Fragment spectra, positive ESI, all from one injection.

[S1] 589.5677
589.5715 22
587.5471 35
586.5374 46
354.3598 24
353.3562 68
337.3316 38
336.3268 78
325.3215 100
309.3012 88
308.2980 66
Likely Ethylene dioleamide, CCCCCCCCC=CCCCCCCCC(=O)NCCNC(=O)CCCCCCCC=CCCCCCCCC or a close isomer (C38H72N2O2, [M+H]+). RT = 12.1 min

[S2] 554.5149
518.5023 5
506.4902 7 C33H64NO2+ (CH4O2 lost)
282.2812 21 C18H36NO+
272.2610 10
265.2727 34
264.2703 100 C18H34N+
254.2568 6
253.2709 6
252.2709 24
123.1318 6
Likely the lipid Cer 34:1;O3 (C34H67NO4, [M+H]+). A better scan would help confirm this. Confidence 0.70. RT = 11.8 min

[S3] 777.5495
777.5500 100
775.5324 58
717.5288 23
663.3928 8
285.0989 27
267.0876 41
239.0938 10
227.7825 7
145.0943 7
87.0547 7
Mass differences fit C2H4O2 to 717.5288. Fragments with one fitting formula: 87.0547 C3H7N2O+. RT = 12.0 min

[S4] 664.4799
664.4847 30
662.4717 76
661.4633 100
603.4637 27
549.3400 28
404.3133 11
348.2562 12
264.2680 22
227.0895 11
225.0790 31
Candidate ion formulas, none certain: C35H70NO8S+ 0.17. RT = 11.4 min

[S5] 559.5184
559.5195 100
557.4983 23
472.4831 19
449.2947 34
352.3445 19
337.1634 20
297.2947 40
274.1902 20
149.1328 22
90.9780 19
Tentative composition C34H68N2NaO2+. This ion alone may not settle the call. RT = 11.3 min

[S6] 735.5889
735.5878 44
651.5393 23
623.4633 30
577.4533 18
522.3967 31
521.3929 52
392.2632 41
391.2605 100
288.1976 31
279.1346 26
Candidate ion formulas, none certain: C43H79N2O7+ 0.32. RT = 11.8 min

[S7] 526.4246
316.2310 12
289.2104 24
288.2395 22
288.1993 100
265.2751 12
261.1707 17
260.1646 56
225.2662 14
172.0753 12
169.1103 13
Tentative composition C34H56NO3+. Much of the strong signal is not assigned to this ion. RT = 12.8 min

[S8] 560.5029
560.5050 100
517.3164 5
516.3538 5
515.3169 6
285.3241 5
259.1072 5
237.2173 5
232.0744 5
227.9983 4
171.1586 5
The ion is C34H67NNaO3+. This ion alone may not settle the call. RT = 12.5 min

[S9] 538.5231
283.2818 30
282.2816 54 C18H36NO+
281.2967 16
270.1852 13
265.2746 38
264.3067 11
264.2680 100 C18H34N+
252.2762 11
235.1367 11
96.0893 11
Likely the lipid Cer 34:1;O2 (C34H67NO3, [M+H]+). Confidence 0.90. RT = 11.7 min

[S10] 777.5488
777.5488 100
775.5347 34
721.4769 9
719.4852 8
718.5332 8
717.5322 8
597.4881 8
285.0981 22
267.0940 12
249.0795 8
Mass differences fit C6H12O6 to 597.4881. RT = 12.0 min

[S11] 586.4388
586.4431 16 C36H61NO3P+ precursor
584.4073 12
531.3790 22
530.3741 75 C32H53NO3P+ (C4H8 lost)
476.3192 15
475.4031 13
475.3170 32
474.3130 100 C28H45NO3P+
418.2491 40 C24H37NO3P+
363.1851 13
Ion C36H61NO3P+, likely [M+H]+ of C36H60NO3P; structure open. A better scan would help confirm this. Confidence 0.77. RT = 11.7 min.
Possible structures for C36H60NO3P [M+H]+ (probability): 9% CCCCN(CCCC)P(=O)(Oc1ccc(C(C)(C)C)cc1C(C)(C)C)Oc1ccc(C(C)(C)C)cc1C(C)(C)C (in silico) | 3% CC(C)(C)c1cc(C(C)(C)C)c(OP(N)(=O)Oc2c(C(C)(C)C)cc(C(C)(C)C)cc2C(C)(C)C)c(C(C)(C)C)c1 (in silico) | 88% other

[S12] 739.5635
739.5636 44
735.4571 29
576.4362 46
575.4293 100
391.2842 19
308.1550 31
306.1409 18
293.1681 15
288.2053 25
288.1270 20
Unknown. RT = 11.5 min

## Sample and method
Species named by the depositors: Homo sapiens
Instrument: maXis
Study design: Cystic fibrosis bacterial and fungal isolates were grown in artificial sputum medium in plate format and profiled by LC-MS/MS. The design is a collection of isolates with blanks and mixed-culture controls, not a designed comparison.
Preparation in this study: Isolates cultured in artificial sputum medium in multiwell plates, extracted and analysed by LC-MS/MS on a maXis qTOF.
Material: culture
Medium: artificial sputum medium
Dataset: CF Strains ASM Media
Repository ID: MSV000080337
